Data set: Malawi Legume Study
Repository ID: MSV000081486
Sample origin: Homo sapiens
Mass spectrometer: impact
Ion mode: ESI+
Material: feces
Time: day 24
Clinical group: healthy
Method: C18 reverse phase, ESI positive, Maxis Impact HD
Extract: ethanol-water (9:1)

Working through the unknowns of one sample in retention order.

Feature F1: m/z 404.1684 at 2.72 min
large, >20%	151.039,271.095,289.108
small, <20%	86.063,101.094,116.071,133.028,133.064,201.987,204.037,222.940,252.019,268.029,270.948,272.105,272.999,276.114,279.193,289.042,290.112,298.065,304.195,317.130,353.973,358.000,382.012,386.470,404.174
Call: Tentative composition C21H26NO7+. This scan alone may not settle the call. Confidence 0.76.
Peak formulas, by exact mass: 116.071: C5H10NO2+; 133.028: C8H5O2+; 133.064: C9H9O+; 151.039: C8H7O3+; 271.095: C16H15O4+ loss of C5H11NO3; 289.108: C16H17O5+ loss of C5H9NO2; 404.174: C21H26NO7+ (precursor)

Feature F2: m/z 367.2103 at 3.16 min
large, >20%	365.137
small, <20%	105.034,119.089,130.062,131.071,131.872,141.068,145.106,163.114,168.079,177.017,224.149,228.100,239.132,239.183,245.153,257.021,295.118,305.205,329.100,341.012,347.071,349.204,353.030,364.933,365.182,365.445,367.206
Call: Composition C20H31O6+; not identified further. This scan alone may not settle the call.

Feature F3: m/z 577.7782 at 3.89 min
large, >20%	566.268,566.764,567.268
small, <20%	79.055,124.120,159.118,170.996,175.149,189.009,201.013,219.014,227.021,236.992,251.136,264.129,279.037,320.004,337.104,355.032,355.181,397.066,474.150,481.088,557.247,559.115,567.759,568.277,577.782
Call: Low-mass fragments fit 159.118 C12H15+, 79.055 C6H7+.

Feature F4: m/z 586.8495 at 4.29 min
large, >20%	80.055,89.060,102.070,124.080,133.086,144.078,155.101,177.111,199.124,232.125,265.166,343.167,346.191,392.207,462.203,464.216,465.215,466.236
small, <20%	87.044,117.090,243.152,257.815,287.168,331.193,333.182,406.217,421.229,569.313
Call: Low-mass fragments fit 89.060 C4H9O2+, 87.044 C4H7O2+. Often a marker: 89.060 (polyethylene glycol unit); isomers are possible.

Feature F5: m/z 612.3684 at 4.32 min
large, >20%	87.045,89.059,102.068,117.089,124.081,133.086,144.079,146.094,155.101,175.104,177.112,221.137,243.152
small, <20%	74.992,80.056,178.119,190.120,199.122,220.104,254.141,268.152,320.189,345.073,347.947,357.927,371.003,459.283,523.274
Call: Low-mass fragments fit 89.059 C4H9O2+, 87.045 C4H7O2+. Often a marker: 89.059 (polyethylene glycol unit); isomers are possible.

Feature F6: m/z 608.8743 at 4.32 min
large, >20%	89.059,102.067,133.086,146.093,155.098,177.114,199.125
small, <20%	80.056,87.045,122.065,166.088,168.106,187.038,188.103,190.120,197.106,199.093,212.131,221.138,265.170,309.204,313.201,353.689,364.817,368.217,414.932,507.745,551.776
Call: Low-mass fragments fit 89.059 C4H9O2+, 87.045 C4H7O2+. Often a marker: 89.059 (polyethylene glycol unit); isomers are possible.

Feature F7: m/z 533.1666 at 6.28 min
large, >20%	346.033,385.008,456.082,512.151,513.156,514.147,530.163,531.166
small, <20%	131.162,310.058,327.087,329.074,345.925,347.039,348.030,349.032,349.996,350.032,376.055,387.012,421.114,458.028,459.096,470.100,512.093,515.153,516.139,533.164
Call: Mass differences fit NH3 to 516.139, HF to 513.156.

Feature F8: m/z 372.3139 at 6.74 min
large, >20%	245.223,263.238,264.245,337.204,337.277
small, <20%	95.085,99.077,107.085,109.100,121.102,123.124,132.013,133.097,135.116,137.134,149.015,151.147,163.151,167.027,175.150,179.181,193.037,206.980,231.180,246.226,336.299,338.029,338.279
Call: Likely formula C21H38O4 ([M+NH4]+, ion C21H42NO4+). Confidence 0.92.
Peak formulas, by exact mass: 95.085: C7H11+; 107.085: C8H11+; 109.100: C8H13+; 121.102: C9H13+; 135.116: C10H15+; 137.134: C10H17+; 151.147: C11H19+; 175.150: C13H19+ loss of C8H23NO4; 179.181: C13H23+ loss of C8H19NO4; 263.238: C18H31O+ loss of C3H11NO3; 337.277: C21H37O3+ loss of H2O + NH3

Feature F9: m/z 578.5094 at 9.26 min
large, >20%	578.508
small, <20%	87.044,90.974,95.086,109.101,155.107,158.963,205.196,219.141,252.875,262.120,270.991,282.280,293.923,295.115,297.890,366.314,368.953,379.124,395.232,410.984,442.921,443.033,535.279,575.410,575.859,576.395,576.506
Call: Composition C34H69NNaO4+; not identified further. This ion alone may not settle the call.

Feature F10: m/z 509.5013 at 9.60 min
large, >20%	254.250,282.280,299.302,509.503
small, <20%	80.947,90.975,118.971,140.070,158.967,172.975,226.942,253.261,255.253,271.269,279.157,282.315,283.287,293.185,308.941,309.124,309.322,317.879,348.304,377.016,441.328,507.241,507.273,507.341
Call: Tentative composition C32H65N2O2+. This scan alone may not settle the call.
